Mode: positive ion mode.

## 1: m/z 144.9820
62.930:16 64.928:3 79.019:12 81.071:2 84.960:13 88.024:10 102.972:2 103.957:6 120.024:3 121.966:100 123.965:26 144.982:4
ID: Reads as inorganic or metal-containing ion. Confidence 0.80. Retention 1.5 min.

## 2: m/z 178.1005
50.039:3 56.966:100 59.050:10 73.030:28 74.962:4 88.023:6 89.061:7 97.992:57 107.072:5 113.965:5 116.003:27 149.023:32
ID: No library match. Formula: undetermined. By mass alone: 59.050 C3H7O+. Retention 2.5 min.

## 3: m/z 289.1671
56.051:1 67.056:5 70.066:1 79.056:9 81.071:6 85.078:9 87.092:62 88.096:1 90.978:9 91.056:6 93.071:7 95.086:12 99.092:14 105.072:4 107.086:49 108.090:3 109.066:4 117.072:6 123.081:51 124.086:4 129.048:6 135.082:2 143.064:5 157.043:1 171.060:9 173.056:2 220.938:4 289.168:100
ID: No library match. Formula: undetermined. By mass alone: 109.066 C7H9O+, 107.086 C8H11+, 99.092 C5H11N2+, 95.086 C7H11+, 93.071 C7H9+, 87.092 C4H11N2+, 85.078 C4H9N2+, 81.071 C6H9+, 79.056 C6H7+, 67.056 C5H7+. Retention 3.5 min.

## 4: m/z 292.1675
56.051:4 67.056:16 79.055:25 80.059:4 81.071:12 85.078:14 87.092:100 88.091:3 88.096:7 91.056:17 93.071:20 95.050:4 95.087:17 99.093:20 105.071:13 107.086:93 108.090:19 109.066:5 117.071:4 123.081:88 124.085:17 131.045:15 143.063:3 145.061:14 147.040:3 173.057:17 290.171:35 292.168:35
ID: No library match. Formula: undetermined. By mass alone: 107.086 C8H11+, 105.071 C8H9+, 99.093 C5H11N2+, 95.087 C7H11+, 93.071 C7H9+, 91.056 C7H7+, 87.092 C4H11N2+, 85.078 C4H9N2+, 81.071 C6H9+, 79.055 C6H7+, 67.056 C5H7+. Possible markers: 91.056 (benzyl or tropylium). Retention 3.5 min.

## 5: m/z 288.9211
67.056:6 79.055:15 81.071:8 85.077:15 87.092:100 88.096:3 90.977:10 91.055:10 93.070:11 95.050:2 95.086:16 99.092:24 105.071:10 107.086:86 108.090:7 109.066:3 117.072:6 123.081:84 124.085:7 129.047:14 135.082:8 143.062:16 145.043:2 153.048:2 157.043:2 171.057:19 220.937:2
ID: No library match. Formula: undetermined. By mass alone: 87.092 C4H11N2+, 85.077 C4H9N2+, 81.071 C6H9+, 79.055 C6H7+, 67.056 C5H7+. Retention 3.6 min.

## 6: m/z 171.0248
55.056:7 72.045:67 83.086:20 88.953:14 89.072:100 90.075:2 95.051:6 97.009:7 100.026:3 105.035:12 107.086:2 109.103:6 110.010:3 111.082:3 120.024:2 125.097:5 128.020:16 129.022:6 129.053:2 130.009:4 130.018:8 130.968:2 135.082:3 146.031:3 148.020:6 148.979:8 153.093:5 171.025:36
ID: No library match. Formula: undetermined. Losses from the precursor: HNCO to 128.020. By mass alone: 95.051 C6H7O+, 72.045 C3H6NO+, 55.056 C4H7+. Retention 3.7 min.

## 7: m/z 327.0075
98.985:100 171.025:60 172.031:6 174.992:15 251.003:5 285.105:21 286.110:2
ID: Likely formula C9H18Cl3O4P ([M+H]+, ion C9H19Cl3O4P+). Retention 3.7 min.

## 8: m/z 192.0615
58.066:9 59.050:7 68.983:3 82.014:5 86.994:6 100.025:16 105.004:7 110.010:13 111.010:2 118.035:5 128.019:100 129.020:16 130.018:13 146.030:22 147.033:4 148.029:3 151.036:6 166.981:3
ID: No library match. Formula: undetermined. Retention 4.2 min.

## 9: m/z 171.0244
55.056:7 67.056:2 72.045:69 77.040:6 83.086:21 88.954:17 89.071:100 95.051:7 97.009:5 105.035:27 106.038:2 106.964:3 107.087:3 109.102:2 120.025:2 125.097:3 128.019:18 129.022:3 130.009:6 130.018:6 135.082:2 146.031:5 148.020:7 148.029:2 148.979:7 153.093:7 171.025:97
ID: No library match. Formula: undetermined. Losses from the precursor: HNCO to 128.019. By mass alone: 95.051 C6H7O+, 77.040 C6H5+, 72.045 C3H6NO+, 55.056 C4H7+. Retention 4.5 min.

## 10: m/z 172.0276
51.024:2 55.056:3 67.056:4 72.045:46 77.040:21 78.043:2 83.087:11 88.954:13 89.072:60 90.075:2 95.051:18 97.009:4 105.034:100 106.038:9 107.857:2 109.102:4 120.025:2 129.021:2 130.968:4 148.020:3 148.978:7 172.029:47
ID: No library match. Formula: undetermined. By mass alone: 95.051 C6H7O+. Retention 4.5 min.

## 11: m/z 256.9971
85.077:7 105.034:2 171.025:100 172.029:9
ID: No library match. Ranked ion formulas (unconfirmed): C12H5ClF3O+ (score 0.25, explains 65%). Retention 4.5 min.

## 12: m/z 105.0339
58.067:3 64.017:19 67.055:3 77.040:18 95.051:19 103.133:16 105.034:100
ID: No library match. Formula: undetermined. Losses from the precursor: CO to 77.040. By mass alone: 58.067 C3H8N+. Retention 4.5 min.

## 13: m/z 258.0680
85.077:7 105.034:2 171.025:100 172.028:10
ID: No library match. Ranked ion formulas (unconfirmed): C13H9FN3O2+ (score 0.72, explains 100%). The first would be C13H8FN3O2 as [M+H]+. By mass alone: 85.077 C4H9N2+. Retention 4.5 min.

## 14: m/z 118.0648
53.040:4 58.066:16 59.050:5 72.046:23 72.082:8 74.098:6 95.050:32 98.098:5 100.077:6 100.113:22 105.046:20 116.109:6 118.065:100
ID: Composition C8H8N+; not identified further. Retention 4.5 min.

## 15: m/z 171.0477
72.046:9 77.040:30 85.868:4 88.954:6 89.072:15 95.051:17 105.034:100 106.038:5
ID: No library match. Ranked ion formulas (unconfirmed): C8H11O2S+ (score 0.62, explains 59%). The first would be C8H10O2S as [M+H]+. Under C8H11O2S+: assigned ions: 105.034 C7H5O+, 95.051 C6H7O+, 77.040 C6H5+. Retention 4.5 min.

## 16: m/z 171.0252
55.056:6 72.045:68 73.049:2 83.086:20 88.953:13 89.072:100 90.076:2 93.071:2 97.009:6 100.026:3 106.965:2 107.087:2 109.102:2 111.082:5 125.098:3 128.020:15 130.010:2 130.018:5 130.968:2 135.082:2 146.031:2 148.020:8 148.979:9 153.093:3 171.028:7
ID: Best ion formula, uncertain: C5H8NaO5+. The call may need more than this one scan. Some main peaks are unassigned, so the spectrum may be mixed. Retention 4.8 min.

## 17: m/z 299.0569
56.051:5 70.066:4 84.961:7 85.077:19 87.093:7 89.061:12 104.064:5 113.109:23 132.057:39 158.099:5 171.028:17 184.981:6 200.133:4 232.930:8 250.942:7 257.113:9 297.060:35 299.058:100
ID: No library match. Formula: undetermined. By mass alone: 113.109 C6H13N2+, 89.061 C4H9O2+, 87.093 C4H11N2+, 85.077 C4H9N2+, 70.066 C4H8N+, 56.051 C3H6N+. Possible markers: 89.061 (polyethylene glycol unit). Retention 5.1 min.

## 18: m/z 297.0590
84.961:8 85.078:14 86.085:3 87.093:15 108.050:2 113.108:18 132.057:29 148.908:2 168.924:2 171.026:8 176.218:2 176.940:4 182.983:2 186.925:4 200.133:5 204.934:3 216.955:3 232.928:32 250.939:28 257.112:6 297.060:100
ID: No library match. Formula: undetermined. By mass alone: 87.093 C4H11N2+, 85.078 C4H9N2+. Retention 5.1 min.

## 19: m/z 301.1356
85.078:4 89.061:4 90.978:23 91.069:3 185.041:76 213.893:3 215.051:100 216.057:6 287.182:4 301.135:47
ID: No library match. Ranked ion formulas (unconfirmed): C20H17N2O+ (score 0.10, explains 65%). Retention 5.2 min.

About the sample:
Study organism: Law enforcement seizures, Powder
Study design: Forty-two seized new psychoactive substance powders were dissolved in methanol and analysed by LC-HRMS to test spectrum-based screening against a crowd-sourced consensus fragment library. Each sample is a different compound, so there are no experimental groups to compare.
Sample: extract: methanol; material: seized new psychoactive substance powder dissolved in methanol
Study: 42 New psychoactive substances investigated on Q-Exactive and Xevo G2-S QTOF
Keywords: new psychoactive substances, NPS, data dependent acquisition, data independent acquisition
